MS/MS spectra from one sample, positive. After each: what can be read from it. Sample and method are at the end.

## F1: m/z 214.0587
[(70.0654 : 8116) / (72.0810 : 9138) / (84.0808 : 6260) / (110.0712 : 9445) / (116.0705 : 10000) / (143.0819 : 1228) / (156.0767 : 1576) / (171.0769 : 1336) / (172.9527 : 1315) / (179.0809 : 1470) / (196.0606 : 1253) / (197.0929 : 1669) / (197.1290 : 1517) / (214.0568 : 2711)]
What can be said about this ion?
Tentatively Citrulline, NC(=O)NCCCC(N)C(=O)O (C6H13N3O3, [M+K]+). Another ion of the same compound would help confirm this. Eluted at 18 s.
Peaks: 70.0654 C4H8N+ | 72.0810 C4H10N+ | 84.0808 C5H10N+ | 110.0712 C5H8N3+ | 116.0705 C5H10NO2+ loss of CH3KN2O | 143.0819 C6H11N2O2+ loss of H2KNO | 156.0767 C6H10N3O2+ loss of H3KO | 214.0568 C6H13KN3O3+ (precursor)

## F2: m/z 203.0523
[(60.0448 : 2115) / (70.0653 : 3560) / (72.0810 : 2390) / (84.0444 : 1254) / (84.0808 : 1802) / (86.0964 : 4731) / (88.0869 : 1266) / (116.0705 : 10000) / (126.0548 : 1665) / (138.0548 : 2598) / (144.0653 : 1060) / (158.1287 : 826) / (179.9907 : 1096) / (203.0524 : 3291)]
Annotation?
Fragments with one fitting formula: 138.0548 C7H8NO2+, 126.0548 C6H8NO2+, 84.0444 C4H6NO+. Eluted at 18 s.

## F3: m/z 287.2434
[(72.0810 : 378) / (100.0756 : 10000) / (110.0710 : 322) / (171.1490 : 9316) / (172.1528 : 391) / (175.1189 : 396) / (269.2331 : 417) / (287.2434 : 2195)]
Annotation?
[M+H]+ of C14H30N4O2, probably N1,N12-Diacetylspermine, CC(=O)NCCCNCCCCNCCCNC(C)=O. Likely class: Carboximidic acids and derivatives. Eluted at 18 s.
Ranked candidates for C14H30N4O2 [M+H]+: N1,N12-Diacetylspermine, CC(=O)NCCCNCCCCNCCCNC(C)=O 73% | none of these 27%
Peaks: 100.0756 C5H10NO+ (piece *CCCNC(C)=O) | 171.1490 C9H19N2O+ (piece *CCCCNCCCNC(C)=O) | 269.2331 C14H29N4O+ loss of H2O | 287.2434 C14H31N4O2+ (precursor)

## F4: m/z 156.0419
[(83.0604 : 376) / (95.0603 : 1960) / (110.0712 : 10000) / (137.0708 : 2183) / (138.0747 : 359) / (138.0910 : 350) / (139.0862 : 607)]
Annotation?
Not annotated. Eluted at 19 s.

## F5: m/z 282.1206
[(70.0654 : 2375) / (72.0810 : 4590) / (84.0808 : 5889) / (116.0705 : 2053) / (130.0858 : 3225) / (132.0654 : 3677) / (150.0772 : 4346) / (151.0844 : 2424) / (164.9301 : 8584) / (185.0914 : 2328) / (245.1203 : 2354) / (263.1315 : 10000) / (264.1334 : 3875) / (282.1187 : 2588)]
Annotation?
Fragments with one fitting formula: 150.0772 C6H8N5+, 132.0654 C5H10NO3+, 130.0858 C6H12NO2+, 116.0705 C5H10NO2+, 84.0808 C5H10N+, 72.0810 C4H10N+, 70.0654 C4H8N+. Eluted at 19 s.

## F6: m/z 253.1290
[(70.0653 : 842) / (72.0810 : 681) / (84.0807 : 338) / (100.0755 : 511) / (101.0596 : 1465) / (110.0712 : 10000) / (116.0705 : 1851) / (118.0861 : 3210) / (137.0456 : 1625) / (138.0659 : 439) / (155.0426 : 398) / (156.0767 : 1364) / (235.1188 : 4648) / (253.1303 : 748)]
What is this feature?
[M+H]+ of C11H16N4O3; a weak lead is Histidylproline, NC(Cc1c[nH]cn1)C(=O)N1CCCC1C(=O)O or something close to it. Eluted at 19 s.
Ranked candidates for C11H16N4O3 [M+H]+: Histidylproline, NC(Cc1c[nH]cn1)C(=O)N1CCCC1C(=O)O 60% | none of these 40%
Peaks: 70.0653 C4H8N+ | 72.0810 C4H10N+ | 100.0755 C5H10NO+ | 101.0596 C5H9O2+ | 110.0712 C5H8N3+ | 116.0705 C5H10NO2+ | 118.0861 C5H12NO2+ | 137.0456 C5H5N4O+ | 138.0659 C6H8N3O+ | 156.0767 C6H10N3O2+ loss of C5H7NO | 235.1188 C11H15N4O2+ loss of H2O | 253.1303 C11H17N4O3+ (precursor)

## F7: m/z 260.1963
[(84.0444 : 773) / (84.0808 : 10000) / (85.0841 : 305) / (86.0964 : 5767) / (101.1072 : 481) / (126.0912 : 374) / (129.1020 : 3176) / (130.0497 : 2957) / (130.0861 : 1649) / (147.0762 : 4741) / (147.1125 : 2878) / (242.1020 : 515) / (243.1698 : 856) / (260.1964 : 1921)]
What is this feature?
[M+H]+ of C12H25N3O3; probably H-Lys-Leu-OH, CC(C)CC(NC(=O)C(N)CCCCN)C(=O)O or a near isomer. Likely class: Carboxylic acids and derivatives. Eluted at 19 s.
Ranked candidates for C12H25N3O3 [M+H]+: Lysyl-Isoleucine, CCC(C)C(NC(=O)C(N)CCCCN)C(=O)O 9% | isoleucyl-lysine, CCC(C)C(N)C(=O)NC(CCCCN)C(=O)O 5% | H-Lys-Leu-OH, CC(C)CC(NC(=O)C(N)CCCCN)C(=O)O 5% | 6-amino-2-(2-aminohexanoylamino)hexanoic acid, CCCCC(N)C(=O)NC(CCCCN)C(=O)O 3% | none of these 78%
Peaks: 84.0444 C4H6NO+ | 84.0808 C5H10N+ | 86.0964 C5H12N+ | 101.1072 C5H13N2+ | 129.1020 C6H13N2O+ | 130.0497 C5H8NO3+ | 130.0861 C6H12NO2+ | 147.0762 C5H11N2O3+ | 147.1125 C6H15N2O2+ | 243.1698 C12H23N2O3+ loss of NH3 | 260.1964 C12H26N3O3+ (precursor)

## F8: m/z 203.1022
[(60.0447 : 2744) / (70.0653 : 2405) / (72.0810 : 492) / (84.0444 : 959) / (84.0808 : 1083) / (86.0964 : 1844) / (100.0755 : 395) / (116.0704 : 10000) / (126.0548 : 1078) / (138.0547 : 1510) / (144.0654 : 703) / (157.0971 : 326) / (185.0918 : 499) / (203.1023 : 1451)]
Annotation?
[M+H]+ of C8H14N2O4; a weak lead is Ser-Pro, NC(CO)C(=O)N1CCCC1C(=O)O or something close to it. Likely class: Carboxylic acids and derivatives. Eluted at 20 s.
Ranked candidates for C8H14N2O4 [M+H]+: Ser-Pro, NC(CO)C(=O)N1CCCC1C(=O)O 66% | none of these 34%
Peaks: 60.0447 C2H6NO+ | 70.0653 C4H8N+ | 72.0810 C4H10N+ | 84.0444 C4H6NO+ | 84.0808 C5H10N+ | 86.0964 C5H12N+ | 116.0704 C5H10NO2+ loss of C3H5NO2 | 126.0548 C6H8NO2+ loss of C2H7NO2 | 138.0547 C7H8NO2+ loss of CH7NO2 | 144.0654 C6H10NO3+ loss of C2H5NO | 185.0918 C8H13N2O3+ loss of H2O | 203.1023 C8H15N2O4+ (precursor)

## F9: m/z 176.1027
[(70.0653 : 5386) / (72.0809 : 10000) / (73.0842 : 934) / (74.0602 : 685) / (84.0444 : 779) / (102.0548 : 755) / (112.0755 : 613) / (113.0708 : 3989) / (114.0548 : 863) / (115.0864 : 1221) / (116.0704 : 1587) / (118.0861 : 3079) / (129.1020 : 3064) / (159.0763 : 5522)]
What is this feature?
Tentatively Citrulline, NC(=O)NCCCC(N)C(=O)O (C6H13N3O3, [M+H]+). Likely class: Carboxylic acids and derivatives. Eluted at 20 s.
Ranked candidates for C6H13N3O3 [M+H]+: Citrulline, NC(=O)NCCCC(N)C(=O)O 62% | none of these 38%
Peaks: 70.0653 C4H8N+ | 72.0809 C4H10N+ | 74.0602 C3H8NO+ | 84.0444 C4H6NO+ loss of C2H8N2O2 | 102.0548 C4H8NO2+ loss of C2H6N2O | 113.0708 C5H9N2O+ loss of CH5NO2 | 114.0548 C5H8NO2+ loss of CH6N2O | 115.0864 C5H11N2O+ loss of CH3NO2 | 116.0704 C5H10NO2+ loss of CH4N2O | 118.0861 C5H12NO2+ loss of CH2N2O | 159.0763 C6H11N2O3+ loss of NH3

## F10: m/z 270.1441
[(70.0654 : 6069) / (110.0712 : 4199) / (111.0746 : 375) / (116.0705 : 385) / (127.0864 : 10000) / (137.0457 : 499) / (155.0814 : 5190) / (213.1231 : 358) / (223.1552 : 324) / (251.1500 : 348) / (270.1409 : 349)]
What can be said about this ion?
[M+H]+ of C12H19N3O4; probably Gly-Pro-Pro, NCC(=O)N1CCCC1C(=O)N1CCCC1C(=O)O or a near isomer. Eluted at 22 s.
Ranked candidates for C12H19N3O4 [M+H]+: Gly-Pro-Pro, NCC(=O)N1CCCC1C(=O)N1CCCC1C(=O)O 79% | none of these 21%
Peaks: 70.0654 C4H8N+ | 110.0712 C5H8N3+ | 127.0864 C6H11N2O+ | 155.0814 C7H11N2O2+

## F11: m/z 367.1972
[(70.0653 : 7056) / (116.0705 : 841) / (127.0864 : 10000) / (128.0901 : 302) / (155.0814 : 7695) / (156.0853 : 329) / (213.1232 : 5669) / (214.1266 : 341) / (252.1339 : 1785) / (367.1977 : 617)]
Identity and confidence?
[M+H]+ of C17H26N4O5; a weak lead is NCC(=O)N1CCCC1C(=O)N1CCCC1C(=O)N1CCCC1C(=O)O or something close to it. Likely class: Polypeptides. Eluted at 23 s.
Ranked candidates for C17H26N4O5 [M+H]+: NCC(=O)N1CCCC1C(=O)N1CCCC1C(=O)N1CCCC1C(=O)O 65% | none of these 35%
Peaks: 70.0653 C4H8N+ | 116.0705 C5H10NO2+ | 127.0864 C6H11N2O+ | 155.0814 C7H11N2O2+ | 213.1232 C10H17N2O3+ | 252.1339 C12H18N3O3+ | 367.1977 C17H27N4O5+ (precursor)

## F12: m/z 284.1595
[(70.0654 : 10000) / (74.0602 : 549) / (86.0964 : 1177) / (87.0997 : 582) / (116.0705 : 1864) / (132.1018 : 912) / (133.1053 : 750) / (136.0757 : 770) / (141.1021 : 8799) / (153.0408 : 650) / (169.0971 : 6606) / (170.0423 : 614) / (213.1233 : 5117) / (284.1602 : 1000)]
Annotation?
[M+H]+ of C13H21N3O4; probably Ala-Pro-Pro, CC(N)C(=O)N1CCCC1C(=O)N1CCCC1C(=O)O or a near isomer. Eluted at 23 s.
Ranked candidates for C13H21N3O4 [M+H]+: Ala-Pro-Pro, CC(N)C(=O)N1CCCC1C(=O)N1CCCC1C(=O)O 76% | none of these 24%
Peaks: 70.0654 C4H8N+ | 74.0602 C3H8NO+ | 86.0964 C5H12N+ | 116.0705 C5H10NO2+ | 132.1018 C6H14NO2+ | 136.0757 C8H10NO+ | 141.1021 C7H13N2O+ | 169.0971 C8H13N2O2+ | 213.1233 C10H17N2O3+ loss of C3H5NO | 284.1602 C13H22N3O4+ (precursor)

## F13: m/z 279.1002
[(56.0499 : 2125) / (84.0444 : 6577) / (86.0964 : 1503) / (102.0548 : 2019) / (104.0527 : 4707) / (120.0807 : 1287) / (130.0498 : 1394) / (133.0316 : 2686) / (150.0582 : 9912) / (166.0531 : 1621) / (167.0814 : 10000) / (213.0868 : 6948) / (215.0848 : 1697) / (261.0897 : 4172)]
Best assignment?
[M+H]+ of C10H18N2O5S; a weak lead is Glu-Met, CSCCC(NC(=O)C(N)CCC(=O)O)C(=O)O or something close to it. Likely class: Carboxylic acids and derivatives. Eluted at 23 s.
Ranked candidates for C10H18N2O5S [M+H]+: Glu-Met, CSCCC(NC(=O)C(N)CCC(=O)O)C(=O)O 52% | gamma-Glutamylmethionine, CSCCC(NC(=O)CCC(N)C(=O)O)C(=O)O 5% | none of these 43%
Peaks: 56.0499 C3H6N+ | 84.0444 C4H6NO+ | 86.0964 C5H12N+ | 102.0548 C4H8NO2+ | 104.0527 C4H10NS+ | 120.0807 C8H10N+ | 130.0498 C5H8NO3+ | 133.0316 C5H9O2S+ | 150.0582 C5H12NO2S+ | 166.0531 C5H12NO3S+ | 167.0814 C8H11N2O2+ | 213.0868 C9H13N2O4+ loss of CH6OS | 215.0848 C9H15N2O2S+ loss of CH2O2 + H2O | 261.0897 C10H17N2O4S+ loss of H2O

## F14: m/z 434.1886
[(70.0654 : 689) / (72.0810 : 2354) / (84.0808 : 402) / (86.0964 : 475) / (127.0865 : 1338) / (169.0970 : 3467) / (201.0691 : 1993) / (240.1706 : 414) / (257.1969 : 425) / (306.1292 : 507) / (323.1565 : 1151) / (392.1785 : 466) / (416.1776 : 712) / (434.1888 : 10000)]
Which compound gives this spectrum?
C17H32N5O4S2+; most likely C17H31N5O4S2 as [M+H]+. No structure assigned. Likely class: Carboxylic acids and derivatives. Eluted at 24 s.
Peaks: 70.0654 C4H8N+ | 72.0810 C4H10N+ | 84.0808 C5H10N+ | 86.0964 C5H12N+ | 127.0865 C6H11N2O+ | 169.0970 C8H13N2O2+ | 240.1706 C12H22N3O2+ | 257.1969 C12H25N4O2+ | 306.1292 C12H24N3O2S2+ | 323.1565 C12H27N4O2S2+ | 392.1785 C15H30N5O3S2+ loss of C2H2O | 416.1776 C17H30N5O3S2+ loss of H2O | 434.1888 C17H32N5O4S2+ (precursor)

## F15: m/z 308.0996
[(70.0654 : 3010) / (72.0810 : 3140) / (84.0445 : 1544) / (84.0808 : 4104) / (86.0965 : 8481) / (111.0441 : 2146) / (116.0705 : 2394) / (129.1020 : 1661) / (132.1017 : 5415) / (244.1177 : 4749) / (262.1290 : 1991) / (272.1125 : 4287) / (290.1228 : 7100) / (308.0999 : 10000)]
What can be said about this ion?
Tentative composition C12H19KN3O4+. Another ion of the same compound would help confirm this. Eluted at 24 s.
Peaks: 70.0654 C4H8N+ | 72.0810 C4H10N+ | 84.0445 C4H6NO+ | 84.0808 C5H10N+ | 86.0965 C5H12N+ | 111.0441 C6H7O2+ | 116.0705 C5H10NO2+ | 129.1020 C6H13N2O+ | 132.1017 C6H14NO2+ | 308.0999 C12H19KN3O4+ (precursor)

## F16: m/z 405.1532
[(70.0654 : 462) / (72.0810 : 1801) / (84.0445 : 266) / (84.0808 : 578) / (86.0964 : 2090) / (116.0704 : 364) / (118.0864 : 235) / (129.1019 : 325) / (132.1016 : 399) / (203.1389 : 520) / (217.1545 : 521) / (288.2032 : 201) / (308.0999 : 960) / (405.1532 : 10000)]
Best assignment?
[M+K]+ of C17H26N4O5; a weak lead is NCC(=O)N1CCCC1C(=O)N1CCCC1C(=O)N1CCCC1C(=O)O or something close to it. Another ion of the same compound would help confirm this. Eluted at 24 s.
Peaks: 70.0654 C4H8N+ | 72.0810 C4H10N+ | 84.0445 C4H6NO+ | 84.0808 C5H10N+ | 86.0964 C5H12N+ | 116.0704 C5H10NO2+ | 118.0864 C5H12NO2+ | 129.1019 C6H13N2O+ | 132.1016 C6H14NO2+ | 203.1389 C9H19N2O3+ | 217.1545 C10H21N2O3+ | 308.0999 C12H19KN3O4+ loss of C5H7NO | 405.1532 C17H26KN4O5+ (precursor)

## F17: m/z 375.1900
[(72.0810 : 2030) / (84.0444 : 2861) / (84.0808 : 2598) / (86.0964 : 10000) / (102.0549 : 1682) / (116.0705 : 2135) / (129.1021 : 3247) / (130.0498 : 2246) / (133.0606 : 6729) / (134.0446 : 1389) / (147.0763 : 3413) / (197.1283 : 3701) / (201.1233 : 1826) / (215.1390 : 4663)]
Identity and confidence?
Candidate ion formulas, none certain: C20H27N2O5+ 0.78. Top candidate: [M+H]+ of C20H26N2O5. Under C20H27N2O5+: assigned ions: 215.1390 C10H19N2O3+, 201.1233 C9H17N2O3+, 197.1283 C10H17N2O2+, 147.0763 C5H11N2O3+, 134.0446 C4H8NO4+, 133.0606 C4H9N2O3+, 130.0498 C5H8NO3+, 129.1021 C6H13N2O+, 116.0705 C5H10NO2+, 102.0549 C4H8NO2+, 86.0964 C5H12N+, 84.0808 C5H10N+, 84.0444 C4H6NO+, 72.0810 C4H10N+. Eluted at 25 s.

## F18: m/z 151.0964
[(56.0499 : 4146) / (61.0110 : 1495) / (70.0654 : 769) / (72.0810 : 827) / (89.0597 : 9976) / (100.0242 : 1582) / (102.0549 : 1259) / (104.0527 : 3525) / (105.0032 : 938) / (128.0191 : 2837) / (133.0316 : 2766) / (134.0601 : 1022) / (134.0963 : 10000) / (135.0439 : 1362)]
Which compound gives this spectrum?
C6H15O4+; most likely C6H14O4 as [M+H]+. No structure assigned. Much of the strong signal is not assigned to this ion. Eluted at 25 s.

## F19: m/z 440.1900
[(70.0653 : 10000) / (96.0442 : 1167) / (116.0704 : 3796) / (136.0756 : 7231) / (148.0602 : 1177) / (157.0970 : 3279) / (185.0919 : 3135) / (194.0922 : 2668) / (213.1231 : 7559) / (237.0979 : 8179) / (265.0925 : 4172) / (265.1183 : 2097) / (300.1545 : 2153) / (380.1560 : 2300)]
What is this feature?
Fragments with one fitting formula: 157.0970 C7H13N2O2+, 136.0756 C8H10NO+, 116.0704 C5H10NO2+, 96.0442 C5H6NO+, 70.0653 C4H8N+. Eluted at 26 s.

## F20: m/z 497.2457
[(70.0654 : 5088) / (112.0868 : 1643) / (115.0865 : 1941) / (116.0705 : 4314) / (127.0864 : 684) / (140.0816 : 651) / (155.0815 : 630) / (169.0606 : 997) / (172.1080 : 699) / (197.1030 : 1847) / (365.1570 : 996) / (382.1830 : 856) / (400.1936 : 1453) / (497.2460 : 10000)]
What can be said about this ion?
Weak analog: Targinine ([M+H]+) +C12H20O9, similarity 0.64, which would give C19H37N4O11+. Fragments with one fitting formula: 172.1080 C7H14N3O2+, 169.0606 C7H9N2O3+, 155.0815 C7H11N2O2+, 140.0816 C6H10N3O+, 127.0864 C6H11N2O+, 116.0705 C5H10NO2+, 115.0865 C5H11N2O+, 112.0868 C5H10N3+, 70.0654 C4H8N+. Eluted at 26 s.

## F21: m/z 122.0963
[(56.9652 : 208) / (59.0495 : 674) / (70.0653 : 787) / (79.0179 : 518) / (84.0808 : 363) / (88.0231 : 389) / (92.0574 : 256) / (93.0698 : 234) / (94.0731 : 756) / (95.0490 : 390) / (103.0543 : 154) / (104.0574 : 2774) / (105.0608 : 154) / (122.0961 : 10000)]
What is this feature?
Tentative composition C8H12N+. Another ion of the same compound would help confirm this. Eluted at 26 s.

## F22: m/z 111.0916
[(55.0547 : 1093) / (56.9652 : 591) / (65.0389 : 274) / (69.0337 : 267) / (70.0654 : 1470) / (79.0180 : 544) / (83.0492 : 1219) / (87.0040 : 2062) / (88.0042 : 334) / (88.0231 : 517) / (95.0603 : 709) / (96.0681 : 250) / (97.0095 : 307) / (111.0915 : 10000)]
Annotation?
Tentative composition C6H11N2+. Eluted at 27 s.

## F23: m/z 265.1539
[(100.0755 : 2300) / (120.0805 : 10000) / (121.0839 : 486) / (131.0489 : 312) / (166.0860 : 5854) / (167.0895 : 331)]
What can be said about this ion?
[M+H]+ of C14H20N2O3; a weak lead is 2-(5-aminopentanoylamino)-3-phenylpropanoic acid, NCCCCC(=O)NC(Cc1ccccc1)C(=O)O or something close to it. Likely class: Carboxylic acids and derivatives. Eluted at 28 s.
Ranked candidates for C14H20N2O3 [M+H]+: 2-(5-aminopentanoylamino)-3-phenylpropanoic acid, NCCCCC(=O)NC(Cc1ccccc1)C(=O)O 24% | 2-(4-aminopentanoylamino)-3-phenylpropanoic acid, CC(N)CCC(=O)NC(Cc1ccccc1)C(=O)O 11% | 2-[(4-amino-2-methylbutanoyl)amino]-3-phenylpropanoic acid, CC(CCN)C(=O)NC(Cc1ccccc1)C(=O)O 4% | none of these 61%
Peaks: 100.0755 C5H10NO+ | 120.0805 C8H10N+ | 166.0860 C9H12NO2+ loss of C5H9NO

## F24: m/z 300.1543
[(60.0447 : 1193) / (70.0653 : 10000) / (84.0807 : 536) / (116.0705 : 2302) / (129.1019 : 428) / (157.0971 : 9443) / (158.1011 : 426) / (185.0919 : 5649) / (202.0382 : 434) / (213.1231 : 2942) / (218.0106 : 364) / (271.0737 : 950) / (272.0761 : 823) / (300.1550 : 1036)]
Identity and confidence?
[M+H]+ of C13H21N3O5; probably Ser-Pro-Pro, NC(CO)C(=O)N1CCCC1C(=O)N1CCCC1C(=O)O or a near isomer. Likely class: Polypeptides. Eluted at 29 s.
Ranked candidates for C13H21N3O5 [M+H]+: Ser-Pro-Pro, NC(CO)C(=O)N1CCCC1C(=O)N1CCCC1C(=O)O 75% | none of these 25%
Peaks: 60.0447 C2H6NO+ | 70.0653 C4H8N+ | 84.0807 C5H10N+ | 116.0705 C5H10NO2+ | 129.1019 C6H13N2O+ | 157.0971 C7H13N2O2+ | 185.0919 C8H13N2O3+ | 213.1231 C10H17N2O3+ loss of C3H5NO2 | 300.1550 C13H22N3O5+ (precursor)

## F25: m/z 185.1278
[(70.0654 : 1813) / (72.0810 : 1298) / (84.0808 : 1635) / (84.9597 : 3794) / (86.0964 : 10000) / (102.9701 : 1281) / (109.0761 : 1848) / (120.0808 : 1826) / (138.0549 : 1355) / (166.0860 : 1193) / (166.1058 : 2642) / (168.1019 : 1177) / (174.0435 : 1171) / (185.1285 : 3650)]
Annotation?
Tentative composition C9H17N2O2+. Eluted at 30 s.
Peaks: 70.0654 C4H8N+ | 72.0810 C4H10N+ | 84.0808 C5H10N+ | 86.0964 C5H12N+ loss of C4H5NO2 | 109.0761 C6H9N2+ loss of C3H8O2 | 120.0808 C8H10N+ loss of CH7NO2 | 168.1019 C9H14NO2+ loss of NH3 | 185.1285 C9H17N2O2+ (precursor)

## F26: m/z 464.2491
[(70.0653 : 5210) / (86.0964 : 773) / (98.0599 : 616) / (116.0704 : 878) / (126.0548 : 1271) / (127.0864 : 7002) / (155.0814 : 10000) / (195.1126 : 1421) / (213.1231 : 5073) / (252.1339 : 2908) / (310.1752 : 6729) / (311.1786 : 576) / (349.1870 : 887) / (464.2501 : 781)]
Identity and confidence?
[M+H]+ of C22H33N5O6; probably NCC(=O)N1CCCC1C(=O)N1CCCC1C(=O)N1CCCC1C(=O)N1CCCC1C(=O)O or a near isomer. Likely class: Polypeptides. Eluted at 32 s.
Ranked candidates for C22H33N5O6 [M+H]+: NCC(=O)N1CCCC1C(=O)N1CCCC1C(=O)N1CCCC1C(=O)N1CCCC1C(=O)O 74% | none of these 26%
Peaks: 70.0653 C4H8N+ | 86.0964 C5H12N+ | 98.0599 C5H8NO+ | 116.0704 C5H10NO2+ | 126.0548 C6H8NO2+ | 127.0864 C6H11N2O+ | 155.0814 C7H11N2O2+ | 195.1126 C10H15N2O2+ | 213.1231 C10H17N2O3+ | 252.1339 C12H18N3O3+ | 310.1752 C15H24N3O4+ | 349.1870 C17H25N4O4+ | 464.2501 C22H34N5O6+ (precursor)

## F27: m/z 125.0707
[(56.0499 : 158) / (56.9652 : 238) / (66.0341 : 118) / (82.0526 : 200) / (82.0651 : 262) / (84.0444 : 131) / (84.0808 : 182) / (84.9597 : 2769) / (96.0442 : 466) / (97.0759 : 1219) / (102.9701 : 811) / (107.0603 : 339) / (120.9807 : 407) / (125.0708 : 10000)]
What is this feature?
C6H9N2O+; most likely C6H8N2O as [M+H]+. No structure assigned. Eluted at 32 s.

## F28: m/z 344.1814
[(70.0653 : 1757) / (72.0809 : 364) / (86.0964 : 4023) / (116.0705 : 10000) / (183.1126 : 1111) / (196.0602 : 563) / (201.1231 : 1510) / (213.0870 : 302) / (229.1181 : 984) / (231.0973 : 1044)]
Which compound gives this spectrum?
[M+H]+ of C15H25N3O6; a weak lead is Leu-Asp-Pro, CC(C)CC(N)C(=O)NC(CC(=O)O)C(=O)N1CCCC1C(=O)O or something close to it. Likely class: Polypeptides. Eluted at 34 s.
Ranked candidates for C15H25N3O6 [M+H]+: Ile-Asp-Pro, CCC(C)C(N)C(=O)NC(CC(=O)O)C(=O)N1CCCC1C(=O)O 18% | Leu-Asp-Pro, CC(C)CC(N)C(=O)NC(CC(=O)O)C(=O)N1CCCC1C(=O)O 17% | none of these 65%
Peaks: 70.0653 C4H8N+ | 86.0964 C5H12N+ | 116.0705 C5H10NO2+ | 183.1126 C9H15N2O2+ | 196.0602 C9H10NO4+ | 201.1231 C9H17N2O3+ | 229.1181 C10H17N2O4+ | 231.0973 C9H15N2O5+

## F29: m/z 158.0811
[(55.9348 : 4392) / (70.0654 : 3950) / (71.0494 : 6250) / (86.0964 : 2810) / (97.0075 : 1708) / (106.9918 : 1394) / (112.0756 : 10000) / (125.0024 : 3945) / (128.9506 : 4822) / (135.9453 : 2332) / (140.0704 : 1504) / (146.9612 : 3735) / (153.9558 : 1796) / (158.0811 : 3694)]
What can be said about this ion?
C7H12NO3+; most likely C7H11NO3 as [M+H]+. No structure assigned. Eluted at 34 s.

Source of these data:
Source: Homo sapiens
Mass spectrometer: Q Exactive
Preparation in this study: C18 reversed-phase UHPLC, positive mode, Thermo Q-Exactive; 5 µL injection.
Method: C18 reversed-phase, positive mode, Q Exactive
Time: waking
Project: SEED - - part 1 Jan 2018
